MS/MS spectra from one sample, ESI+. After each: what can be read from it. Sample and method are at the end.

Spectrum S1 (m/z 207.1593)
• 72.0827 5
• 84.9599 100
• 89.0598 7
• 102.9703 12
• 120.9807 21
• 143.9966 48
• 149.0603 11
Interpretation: Ion formula probably C10H23O4+. This spectrum alone may not be enough to confirm it. Some main peaks are unassigned, so the spectrum may be mixed. tR 195 s.

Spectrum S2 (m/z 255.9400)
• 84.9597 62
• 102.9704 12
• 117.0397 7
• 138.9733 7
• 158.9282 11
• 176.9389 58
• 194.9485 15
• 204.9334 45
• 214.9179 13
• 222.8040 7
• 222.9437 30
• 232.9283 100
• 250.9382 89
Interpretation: Likely inorganic or metal-containing ion. tR 236 s.

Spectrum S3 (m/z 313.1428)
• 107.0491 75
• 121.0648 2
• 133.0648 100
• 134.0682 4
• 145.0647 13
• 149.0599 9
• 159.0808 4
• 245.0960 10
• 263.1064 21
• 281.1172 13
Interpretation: Likely formula C19H20O4 ([M+H]+, ion C19H21O4+). tR 245 s.
Assigned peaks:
281.1172 C18H17O3+
263.1064 C18H15O2+
245.0960 C18H13O+
149.0599 C9H9O2+
145.0647 C10H9O+
133.0648 C9H9O+
107.0491 C7H7O+

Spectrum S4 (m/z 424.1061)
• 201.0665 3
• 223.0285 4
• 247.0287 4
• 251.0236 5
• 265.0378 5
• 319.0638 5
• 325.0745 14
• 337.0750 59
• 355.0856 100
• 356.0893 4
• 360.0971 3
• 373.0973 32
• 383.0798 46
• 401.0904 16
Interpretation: Candidate ion formulas, none certain: C22H19ClN3O4+, score 0.09. tR 260 s.

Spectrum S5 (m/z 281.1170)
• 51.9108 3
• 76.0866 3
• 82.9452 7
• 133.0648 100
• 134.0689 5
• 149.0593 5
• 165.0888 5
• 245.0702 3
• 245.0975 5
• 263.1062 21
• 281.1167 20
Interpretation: Ion formula C18H17O3+; adduct and structure open. tR 281 s.
Assigned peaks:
281.1167 C18H17O3+ precursor
263.1062 C18H15O2+
149.0593 C9H9O2+
133.0648 C9H9O+
Ranked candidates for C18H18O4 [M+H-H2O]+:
Enterolactone, O=C1OCC(Cc2cccc(O)c2)C1Cc1cccc(O)c1: 0.30
other: 0.70

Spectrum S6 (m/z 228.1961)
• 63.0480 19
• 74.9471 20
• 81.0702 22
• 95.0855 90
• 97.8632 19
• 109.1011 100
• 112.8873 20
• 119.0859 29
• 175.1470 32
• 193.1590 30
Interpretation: Ion formula C13H26NO2+; adduct and structure open. This scan alone may not settle the call. tR 281 s.
Assigned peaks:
193.1590 C13H21O+
119.0859 C9H11+
109.1011 C8H13+
95.0855 C7H11+
81.0702 C6H9+

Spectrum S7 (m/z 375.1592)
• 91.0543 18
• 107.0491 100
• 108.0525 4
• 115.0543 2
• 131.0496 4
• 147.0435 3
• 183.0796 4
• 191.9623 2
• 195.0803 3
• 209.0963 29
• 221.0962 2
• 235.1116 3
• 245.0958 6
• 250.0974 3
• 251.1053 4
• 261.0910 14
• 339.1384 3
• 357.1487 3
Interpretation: Likely formula C24H22O4 ([M+H]+, ion C24H23O4+). tR 304 s.
Assigned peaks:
261.0910 C18H13O2+
245.0958 C18H13O+
209.0963 C15H13O+
183.0796 C13H11O+
107.0491 C7H7O+
91.0543 C7H7+

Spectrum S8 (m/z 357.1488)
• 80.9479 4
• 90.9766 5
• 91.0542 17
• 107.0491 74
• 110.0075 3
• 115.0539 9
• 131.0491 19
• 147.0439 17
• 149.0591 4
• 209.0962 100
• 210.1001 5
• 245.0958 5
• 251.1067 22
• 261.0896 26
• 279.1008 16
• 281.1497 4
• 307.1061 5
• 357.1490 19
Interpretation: Likely formula C24H20O3 ([M+H]+, ion C24H21O3+). tR 304 s.
Assigned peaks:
357.1490 C24H21O3+ precursor
279.1008 C18H15O3+
251.1067 C17H15O2+
245.0958 C18H13O+
209.0962 C15H13O+
149.0591 C9H9O2+
147.0439 C9H7O2+
131.0491 C9H7O+
115.0539 C9H7+
107.0491 C7H7O+
91.0542 C7H7+

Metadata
Acquired on: Q Exactive
Study design: Reference standards of bile acids and related lipids were analysed by LC-MS/MS to build a spectral library. Runs are individual standards, standard mixes, blanks and washes, so no biological comparison is designed.
This injection: run type: standard; method: C18 reverse phase, positive ESI, Q Exactive
Study: ONR Primary Bile acids
